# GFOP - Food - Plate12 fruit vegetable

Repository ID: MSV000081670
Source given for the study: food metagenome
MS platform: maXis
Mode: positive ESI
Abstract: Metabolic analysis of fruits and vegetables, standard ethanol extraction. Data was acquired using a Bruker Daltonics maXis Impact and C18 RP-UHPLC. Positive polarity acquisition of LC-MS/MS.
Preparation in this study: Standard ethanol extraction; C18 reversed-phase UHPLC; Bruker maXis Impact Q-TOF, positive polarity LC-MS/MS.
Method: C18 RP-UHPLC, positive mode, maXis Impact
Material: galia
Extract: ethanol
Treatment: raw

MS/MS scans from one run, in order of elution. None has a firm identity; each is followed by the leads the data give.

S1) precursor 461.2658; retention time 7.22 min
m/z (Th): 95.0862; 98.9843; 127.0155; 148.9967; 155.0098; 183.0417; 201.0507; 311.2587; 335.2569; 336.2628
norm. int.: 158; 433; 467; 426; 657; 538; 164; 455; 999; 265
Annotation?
Tentatively CCC=CCC=CCC=CCCCCCCCC(=O)OCC(O)COP(=O)(O)OCC or a related isomer (C23H41O7P, [M+H]+).
Structure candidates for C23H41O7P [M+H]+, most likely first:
- CCC=CCC=CCC=CCCCCCCCC(=O)OCC(O)COP(=O)(O)OCC 43%
- CCC=CCC=CCC=CCCCCCCCC(=O)OC(CO)COP(=O)(O)OCC (in silico) 4%
- something else 53%

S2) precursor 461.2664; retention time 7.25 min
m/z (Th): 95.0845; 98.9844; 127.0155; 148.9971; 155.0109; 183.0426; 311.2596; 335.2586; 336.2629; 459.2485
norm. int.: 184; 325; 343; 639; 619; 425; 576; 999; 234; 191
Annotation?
Tentatively CCC=CCC=CCC=CCCCCCCCC(=O)OCC(O)COP(=O)(O)OCC or a related isomer (C23H41O7P, [M+H]+). A better scan would help confirm this.
Structure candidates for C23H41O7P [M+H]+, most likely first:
- CCC=CCC=CCC=CCCCCCCCC(=O)OCC(O)COP(=O)(O)OCC 39%
- CCC=CCC=CCC=CCCCCCCCC(=O)OC(CO)COP(=O)(O)OCC (in silico) 3%
- something else 58%

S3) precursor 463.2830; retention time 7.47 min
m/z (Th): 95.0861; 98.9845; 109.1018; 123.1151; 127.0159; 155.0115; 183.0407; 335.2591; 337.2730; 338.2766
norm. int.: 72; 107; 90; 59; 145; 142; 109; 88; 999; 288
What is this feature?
Tentatively CCCCCC=CCC=CCCCCCCCC(=O)OCC(O)COP(=O)(O)OCC or a related isomer (C23H43O7P, [M+H]+).
Structure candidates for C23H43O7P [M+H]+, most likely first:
- CCCCCC=CCC=CCCCCCCCC(=O)OCC(O)COP(=O)(O)OCC 41%
- CCCCCC=CCC=CCCCCCCCC(=O)OC(CO)COP(=O)(O)OCC (in silico) 5%
- something else 54%

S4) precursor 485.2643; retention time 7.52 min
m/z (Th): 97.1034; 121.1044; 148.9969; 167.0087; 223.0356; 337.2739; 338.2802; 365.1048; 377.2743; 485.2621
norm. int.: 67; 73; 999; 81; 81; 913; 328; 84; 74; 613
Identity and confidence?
Tentatively CCCCCC=CCC=CCCCCCCCC(=O)OCC(O)COP(=O)(O)OCC or a related isomer (C23H43O7P, [M+Na]+).
Structure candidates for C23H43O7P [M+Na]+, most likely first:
- CCCCCC=CCC=CCCCCCCCC(=O)OCC(O)COP(=O)(O)OCC 35%
- CCCCCC=CCC=CCCCCCCCC(=O)OCC(O)COP(=O)(OC)OC (in silico) 7%
- something else 58%

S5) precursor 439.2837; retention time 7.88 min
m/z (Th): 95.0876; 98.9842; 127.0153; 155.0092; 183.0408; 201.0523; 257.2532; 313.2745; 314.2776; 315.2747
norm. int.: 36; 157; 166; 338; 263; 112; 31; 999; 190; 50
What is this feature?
Tentatively CCCCCCCCCCCCCCCC(=O)OCC(O)COP(=O)(O)OCC or a related isomer (C21H43O7P, [M+H]+).
Structure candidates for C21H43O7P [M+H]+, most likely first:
- CCCCCCCCCCCCCCCC(=O)OCC(O)COP(=O)(O)OCC 69%
- CCCCCCCCCCCCCCCC(=O)OCC(O)COP(=O)(OC)OC 7%
- something else 24%

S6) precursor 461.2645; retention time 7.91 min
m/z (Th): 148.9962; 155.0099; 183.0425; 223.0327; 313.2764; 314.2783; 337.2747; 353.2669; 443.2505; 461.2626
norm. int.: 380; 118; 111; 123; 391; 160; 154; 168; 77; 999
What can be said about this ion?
Composition C21H43NaO7P+; not identified further. This ion alone may not settle the call.

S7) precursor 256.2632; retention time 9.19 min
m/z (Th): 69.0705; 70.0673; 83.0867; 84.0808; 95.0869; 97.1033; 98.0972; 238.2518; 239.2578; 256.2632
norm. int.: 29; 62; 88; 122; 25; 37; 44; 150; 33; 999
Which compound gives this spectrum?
Composition C16H34NO+; not identified further. A better scan would help confirm this.

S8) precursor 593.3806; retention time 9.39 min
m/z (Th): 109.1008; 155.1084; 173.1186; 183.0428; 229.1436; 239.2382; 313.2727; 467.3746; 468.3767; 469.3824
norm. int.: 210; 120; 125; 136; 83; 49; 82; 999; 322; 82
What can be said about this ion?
Best ion formula, uncertain: C30H58O9P+. This ion alone may not settle the call.

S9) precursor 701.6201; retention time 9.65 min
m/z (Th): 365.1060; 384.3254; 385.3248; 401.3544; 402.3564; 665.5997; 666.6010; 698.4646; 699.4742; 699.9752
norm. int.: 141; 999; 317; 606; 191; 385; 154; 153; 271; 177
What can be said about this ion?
Best ion formula, uncertain: C44H81N2O4+.

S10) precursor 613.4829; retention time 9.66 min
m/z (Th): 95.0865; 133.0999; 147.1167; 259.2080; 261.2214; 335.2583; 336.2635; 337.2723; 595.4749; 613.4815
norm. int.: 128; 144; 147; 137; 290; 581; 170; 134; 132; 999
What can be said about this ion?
C39H65O5+; most likely C39H64O5 as [M+H]+. No structure assigned.

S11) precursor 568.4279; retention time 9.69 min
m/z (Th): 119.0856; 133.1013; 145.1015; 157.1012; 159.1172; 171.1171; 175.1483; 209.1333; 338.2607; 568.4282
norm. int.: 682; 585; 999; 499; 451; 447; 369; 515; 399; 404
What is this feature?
Fragments with one fitting formula: 145.1015 C11H13+, 133.1013 C10H13+, 119.0856 C9H11+.

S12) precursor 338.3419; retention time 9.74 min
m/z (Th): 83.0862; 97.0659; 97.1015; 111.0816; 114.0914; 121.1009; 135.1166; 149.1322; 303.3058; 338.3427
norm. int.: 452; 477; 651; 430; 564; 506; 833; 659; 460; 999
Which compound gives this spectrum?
Tentatively the lipid FA 22:1 amide (C22H43NO, [M+H]+).

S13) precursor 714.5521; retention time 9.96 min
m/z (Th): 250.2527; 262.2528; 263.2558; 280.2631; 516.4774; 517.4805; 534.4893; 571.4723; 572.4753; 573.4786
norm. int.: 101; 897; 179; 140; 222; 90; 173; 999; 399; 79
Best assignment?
Tentatively the lipid HexCer 34:2;O3 (C40H75NO9, [M+H]+).

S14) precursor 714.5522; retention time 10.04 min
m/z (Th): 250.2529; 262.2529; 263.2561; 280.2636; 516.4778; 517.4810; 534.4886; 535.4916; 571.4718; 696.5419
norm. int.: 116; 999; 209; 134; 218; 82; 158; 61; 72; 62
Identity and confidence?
Tentatively the lipid HexCer 34:2;O3 (C40H75NO9, [M+H]+).

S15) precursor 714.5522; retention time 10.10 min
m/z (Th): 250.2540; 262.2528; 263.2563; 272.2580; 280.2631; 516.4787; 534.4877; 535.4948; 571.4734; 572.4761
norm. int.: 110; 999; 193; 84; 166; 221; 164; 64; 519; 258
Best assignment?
Tentatively the lipid HexCer 34:2;O3 (C40H75NO9, [M+H]+).

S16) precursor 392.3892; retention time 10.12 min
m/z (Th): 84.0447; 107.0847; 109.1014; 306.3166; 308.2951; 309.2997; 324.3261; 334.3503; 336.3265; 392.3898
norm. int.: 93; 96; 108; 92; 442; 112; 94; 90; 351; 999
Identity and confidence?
Candidate ion formulas, none certain: C26H50NO+ (score 0.94, explains 57%). If right, neutral C26H49NO, [M+H]+. Mass differences fit C4H8 to 336.3265, C5H8 to 324.3261. Fragments with one fitting formula: 109.1014 C8H13+, 84.0447 C4H6NO+. Often a marker: 84.0447 (glutamate or glutamine fragment); isomers are possible.

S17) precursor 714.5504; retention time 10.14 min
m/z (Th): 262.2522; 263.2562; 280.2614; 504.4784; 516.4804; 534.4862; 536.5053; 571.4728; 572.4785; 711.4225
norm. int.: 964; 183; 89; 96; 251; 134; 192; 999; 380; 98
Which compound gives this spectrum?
Tentatively the lipid HexCer 34:2;O3 (C40H75NO9, [M+H]+).

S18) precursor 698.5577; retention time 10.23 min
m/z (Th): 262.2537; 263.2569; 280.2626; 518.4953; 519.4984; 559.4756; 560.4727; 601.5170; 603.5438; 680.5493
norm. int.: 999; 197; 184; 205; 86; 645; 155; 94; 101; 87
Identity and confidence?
Tentatively the lipid HexCer 34:2;O2 (C40H75NO8, [M+H]+).

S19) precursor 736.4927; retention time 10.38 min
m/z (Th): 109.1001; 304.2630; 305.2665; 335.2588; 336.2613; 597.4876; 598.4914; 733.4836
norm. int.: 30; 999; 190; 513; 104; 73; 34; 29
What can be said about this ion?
Likely LNAPE 36:6|LNAPE 18:3/N-18:3, CCC=CCC=CCC=CCCCCCCCC(=O)NCCOP(=O)(O)OCC(O)COC(=O)CCCCCCCC=CCC=CCC=CCC or a close isomer (C41H70NO8P, [M+H]+).
Structure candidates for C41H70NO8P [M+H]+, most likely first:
- LNAPE 36:6|LNAPE 18:3/N-18:3, CCC=CCC=CCC=CCCCCCCCC(=O)NCCOP(=O)(O)OCC(O)COC(=O)CCCCCCCC=CCC=CCC=CCC 78%
- something else 22%

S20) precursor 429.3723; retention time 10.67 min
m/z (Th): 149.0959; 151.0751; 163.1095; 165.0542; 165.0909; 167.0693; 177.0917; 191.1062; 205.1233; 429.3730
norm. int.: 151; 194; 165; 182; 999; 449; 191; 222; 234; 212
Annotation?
Best ion formula, uncertain: C29H49O2+.
Structure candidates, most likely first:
- Cc1c(C)c2c(c(C)c1O)C=CC(C)(CCCC(C)CCCC(C)CCCC(C)C)O2 as [M+H]+ 30%
- Tocopherylquinone, CC1=C(C)C(=O)C(CCC(C)(O)CCCC(C)CCCC(C)CCCC(C)C)=C(C)C1=O as [M+H-H2O]+ 7%
- something else 63%

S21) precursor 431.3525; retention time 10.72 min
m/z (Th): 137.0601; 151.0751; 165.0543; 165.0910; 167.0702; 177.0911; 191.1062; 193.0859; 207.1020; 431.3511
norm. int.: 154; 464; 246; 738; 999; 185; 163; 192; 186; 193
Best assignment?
C28H47O3+; most likely C28H46O3 as [M+H]+. No structure assigned.
Structure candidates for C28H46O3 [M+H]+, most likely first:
- CC1=C(C)C2=C(CCC(C)(CCCC(C)CCCC(C)CCCC(C)C)O2)C(=O)C1=O 11%
- CC(=CCC1=C(O)C(C)=C(C)C(=O)C1=O)CCCC(C)CCCC(C)CCCC(C)C 6%
- Cc1c(O)cc2c(c1C)OC(C)(CCCC(C)CCCC(C)CCCC(C)C)CC2=O 5%
- Cc1c(O)cc2c(c1C=O)OC(C)(CCCC(C)CCCC(C)CCCC(C)C)CC2 3%
- something else 75%

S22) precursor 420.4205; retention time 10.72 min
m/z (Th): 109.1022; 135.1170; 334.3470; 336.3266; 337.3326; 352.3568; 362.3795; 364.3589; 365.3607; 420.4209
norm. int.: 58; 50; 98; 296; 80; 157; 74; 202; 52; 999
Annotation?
Mass differences fit C4H8 to 364.3589, C5H8 to 352.3568. Fragments with one fitting formula: 135.1170 C10H15+.

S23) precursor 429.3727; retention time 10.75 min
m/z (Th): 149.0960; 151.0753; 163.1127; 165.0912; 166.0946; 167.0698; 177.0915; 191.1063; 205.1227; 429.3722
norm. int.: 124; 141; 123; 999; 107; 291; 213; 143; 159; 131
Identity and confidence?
Best ion formula, uncertain: C29H49O2+.
Structure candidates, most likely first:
- Cc1c(C)c2c(c(C)c1O)C=CC(C)(CCCC(C)CCCC(C)CCCC(C)C)O2 as [M+H]+ 30%
- Tocopherylquinone, CC1=C(C)C(=O)C(CCC(C)(O)CCCC(C)CCCC(C)CCCC(C)C)=C(C)C1=O as [M+H-H2O]+ 7%
- something else 63%

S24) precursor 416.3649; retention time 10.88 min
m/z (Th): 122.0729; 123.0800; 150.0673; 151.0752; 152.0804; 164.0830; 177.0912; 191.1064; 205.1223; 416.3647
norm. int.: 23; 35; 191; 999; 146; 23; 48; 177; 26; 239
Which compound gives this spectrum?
Candidate ion formulas, none certain: C24H51NO2P+ (score 0.14, explains 83%).

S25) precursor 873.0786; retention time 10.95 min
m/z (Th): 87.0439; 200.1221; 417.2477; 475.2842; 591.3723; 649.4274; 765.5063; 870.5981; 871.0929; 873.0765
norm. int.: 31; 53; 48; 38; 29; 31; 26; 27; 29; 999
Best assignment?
Fragments with one fitting formula: 87.0439 C4H7O2+.

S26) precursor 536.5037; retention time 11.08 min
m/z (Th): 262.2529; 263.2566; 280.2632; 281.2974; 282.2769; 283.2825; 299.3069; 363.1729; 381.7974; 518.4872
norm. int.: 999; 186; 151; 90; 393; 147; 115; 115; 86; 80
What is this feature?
Best ion formula, uncertain: C34H66NO3+. This spectrum alone may not be enough to confirm it.

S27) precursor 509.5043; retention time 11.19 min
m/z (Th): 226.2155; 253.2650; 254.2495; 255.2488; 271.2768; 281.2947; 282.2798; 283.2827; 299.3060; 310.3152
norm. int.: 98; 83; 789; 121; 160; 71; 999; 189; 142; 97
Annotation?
Composition C32H65N2O2+; not identified further. A better scan would help confirm this.

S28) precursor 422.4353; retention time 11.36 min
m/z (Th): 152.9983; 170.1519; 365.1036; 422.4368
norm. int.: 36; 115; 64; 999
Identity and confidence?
Best ion formula, uncertain: C28H56NO+.

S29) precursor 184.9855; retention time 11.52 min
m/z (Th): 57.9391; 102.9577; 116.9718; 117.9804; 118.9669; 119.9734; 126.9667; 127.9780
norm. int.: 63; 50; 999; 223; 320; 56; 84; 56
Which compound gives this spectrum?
Likely inorganic or metal-containing ion.

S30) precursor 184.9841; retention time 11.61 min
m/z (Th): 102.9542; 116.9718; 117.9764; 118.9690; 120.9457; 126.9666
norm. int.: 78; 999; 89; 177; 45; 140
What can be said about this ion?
Likely inorganic or metal-containing ion.
